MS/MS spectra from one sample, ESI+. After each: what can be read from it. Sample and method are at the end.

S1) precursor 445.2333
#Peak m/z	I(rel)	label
89.108	145
93.932	112
101.071	132
116.071	253
137.060	4207	C8H9O2+
179.070	1152	C10H11O3+
249.161	701	C14H21N2O2+
250.144	10000	C14H20NO3+
267.170	6978	C14H23N2O3+
445.233	3616	precursor
ID: [M+H]+ of C24H32N2O6; best candidate, uncertain: JBIR-94, COc1cc(CCC(=O)NCCCCNC(=O)CCc2ccc(O)c(OC)c2)ccc1O. Retention 228 s.
Chance of each structure for C24H32N2O6 [M+H]+: 0.68 JBIR-94, COc1cc(CCC(=O)NCCCCNC(=O)CCc2ccc(O)c(OC)c2)ccc1O; 0.32 something else

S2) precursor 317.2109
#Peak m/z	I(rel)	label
105.070	858	C8H9+
107.086	845	C8H11+
121.101	1011
123.117	859	C9H15+
145.101	872	C11H13+
147.117	1105	C11H15+
149.096	916	C10H13O+
197.133	1025	C15H17+
209.117	2220	C12H17O3+
217.032	1351
231.048	2101
244.043	1528
253.195	2703	C19H25+ (loss of CH2O2 + H2O)
259.043	933
271.206	2720	C19H27O+ (loss of CH2O2)
276.069	3259
299.201	1730	C20H27O2+ (loss of H2O)
317.211	10000	precursor
ID: C20H29O3+; most likely C20H28O3 as [M+H]+. No structure assigned. Retention 275 s.

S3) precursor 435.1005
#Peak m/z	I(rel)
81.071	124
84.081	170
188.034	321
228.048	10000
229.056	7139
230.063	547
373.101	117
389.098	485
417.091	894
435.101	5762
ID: No confident match or formula. Retention 277 s.

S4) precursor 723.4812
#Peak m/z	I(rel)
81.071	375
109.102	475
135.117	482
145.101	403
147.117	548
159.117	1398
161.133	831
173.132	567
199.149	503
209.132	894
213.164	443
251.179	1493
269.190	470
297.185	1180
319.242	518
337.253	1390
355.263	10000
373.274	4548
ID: Low-mass fragments fit 173.132 C13H17+, 161.133 C12H17+, 159.117 C12H15+, 147.117 C11H15+. Tentative formulas, best first: C37H72O11P+, score 0.22; C44H67O8+, score 0.15. Retention 290 s.

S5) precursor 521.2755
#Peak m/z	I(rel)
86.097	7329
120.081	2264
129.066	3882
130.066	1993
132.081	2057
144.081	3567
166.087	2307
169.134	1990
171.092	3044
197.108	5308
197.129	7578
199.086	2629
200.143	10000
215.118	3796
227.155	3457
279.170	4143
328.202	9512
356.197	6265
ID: Low-mass fragments fit 171.092 C11H11N2+, 169.134 C9H17N2O+, 166.087 C9H12NO2+, 144.081 C10H10N+, 132.081 C9H10N+, 130.066 C9H8N+, 129.066 C5H9N2O2+, 120.081 C8H10N+, 86.097 C5H12N+. Tentative formulas, best first: C29H37N4O5+, score 0.14. Retention 294 s.

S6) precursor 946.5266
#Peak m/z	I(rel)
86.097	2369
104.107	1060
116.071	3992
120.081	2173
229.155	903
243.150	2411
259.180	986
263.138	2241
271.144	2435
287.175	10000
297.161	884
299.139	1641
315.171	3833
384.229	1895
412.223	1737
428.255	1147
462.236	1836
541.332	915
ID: Low-mass fragments fit 120.081 C8H10N+, 116.071 C5H10NO2+, 104.107 C5H14NO+, 86.097 C5H12N+. Retention 353 s.

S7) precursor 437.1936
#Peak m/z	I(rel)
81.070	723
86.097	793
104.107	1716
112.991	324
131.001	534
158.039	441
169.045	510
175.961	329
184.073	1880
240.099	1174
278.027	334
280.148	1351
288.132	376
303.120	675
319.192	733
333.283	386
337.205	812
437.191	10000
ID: Low-mass fragments fit 104.107 C5H14NO+, 86.097 C5H12N+, 81.070 C6H9+. Retention 354 s.

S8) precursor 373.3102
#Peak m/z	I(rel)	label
81.071	427	C6H9+
83.086	948	C6H11+
95.086	574	C7H11+
97.102	727	C7H13+
109.102	516	C8H13+
111.117	403	C8H15+
123.044	7954	C7H7O2+
137.060	3411	C8H9O2+
149.060	1017	C9H9O2+
163.076	1960	C10H11O2+
165.092	397
177.092	748	C11H13O2+
301.092	400
328.113	312
330.129	1181
332.154	10000
332.224	330
373.310	3062	precursor
ID: Tentative composition C25H41O2+. Retention 430 s.
Chance of each structure for C25H40O2 [M+H]+: 0.21 5-(10,13-Nonadecadienyl)-1,3-benzenediol, CCCCCC=CCC=CCCCCCCCCCc1cc(O)cc(O)c1; 0.03 CCCCCCCCC=CCCCCCCCCCC1=CC(=O)C=CC1=O (in silico); 0.03 2-nonadeca-1,3-dienylbenzene-1,3-diol, CCCCCCCCCCCCCCCC=CC=Cc1c(O)cccc1O; 0.73 something else

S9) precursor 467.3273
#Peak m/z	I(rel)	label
81.071	384
95.086	482	C7H11+
118.066	267
130.066	585	C9H8N+
132.081	396
144.082	248
146.060	1577	C9H8NO+
159.092	3774	C10H11N2+
187.087	312
188.071	10000	C11H10NO2+
205.097	3186	C11H13N2O2+
329.177	290
409.933	178
421.320	563
ID: A weak lead: FA 18:2 amide of tryptophan, C29H42N2O3, [M+H]+. Retention 438 s.

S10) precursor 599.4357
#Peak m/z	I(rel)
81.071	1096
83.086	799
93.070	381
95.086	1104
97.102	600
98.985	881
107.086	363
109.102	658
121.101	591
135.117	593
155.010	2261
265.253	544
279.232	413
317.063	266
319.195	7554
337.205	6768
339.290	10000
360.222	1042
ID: Low-mass fragments fit 135.117 C10H15+, 109.102 C8H13+, 97.102 C7H13+, 95.086 C7H11+, 83.086 C6H11+, 81.071 C6H9+. Retention 450 s.

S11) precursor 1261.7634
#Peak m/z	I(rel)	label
84.045	1035	C4H6NO+
85.029	238
96.045	881	C5H6NO+
97.029	539	C5H5O2+
98.061	899	C5H8NO+
108.045	380
109.029	245
126.055	4719	C6H8NO2+
127.039	522	C6H7O3+
138.055	5981	C7H8NO2+
144.066	5659	C6H10NO3+
168.066	1998	C8H10NO3+
186.076	9243	C8H12NO4+
204.087	10000	C8H14NO5+
282.279	476	C18H36NO+
366.140	8662	C14H24NO10+
554.514	447
572.525	484
ID: Tentative composition C60H113N2O25+. This ion alone may not settle the call. Retention 450 s.

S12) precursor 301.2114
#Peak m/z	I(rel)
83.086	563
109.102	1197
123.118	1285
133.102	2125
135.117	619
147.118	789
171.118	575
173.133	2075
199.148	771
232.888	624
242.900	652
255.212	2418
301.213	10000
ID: Low-mass fragments fit 135.117 C10H15+, 123.118 C9H15+, 109.102 C8H13+. Retention 464 s.

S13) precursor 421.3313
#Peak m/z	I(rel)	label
81.071	207
95.086	300
109.101	241
111.044	222
123.044	10000	C7H7O2+
137.060	337
149.060	335
163.075	227
174.989	210
185.011	365
189.005	404
337.168	274
339.184	1160
361.309	312
380.213	188
389.305	4680	C25H41O3+ (loss of CH4O)
403.357	793
421.328	240	precursor
ID: C26H45O4+; most likely C26H44O4 as [M+H]+. No structure assigned. Retention 473 s.

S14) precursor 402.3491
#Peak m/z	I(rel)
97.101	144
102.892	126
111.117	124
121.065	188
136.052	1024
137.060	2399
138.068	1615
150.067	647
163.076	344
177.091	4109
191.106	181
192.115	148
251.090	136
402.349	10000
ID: Tentative formulas, best first: C23H49NO2P+, score 0.12. Retention 540 s.

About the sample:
Species: Mus musculus
Acquired on: Q Exactive
Preparation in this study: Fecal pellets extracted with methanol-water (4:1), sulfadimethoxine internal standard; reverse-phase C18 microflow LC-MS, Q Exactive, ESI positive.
Material: feces
Time: day 0
Health: healthy
Treatment: normal diet (control)
Diet phase: returned to normal diet
Extract: methanol-water (4:1)
Method: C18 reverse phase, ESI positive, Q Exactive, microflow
Study: 09182020 Mouse diet study microflow
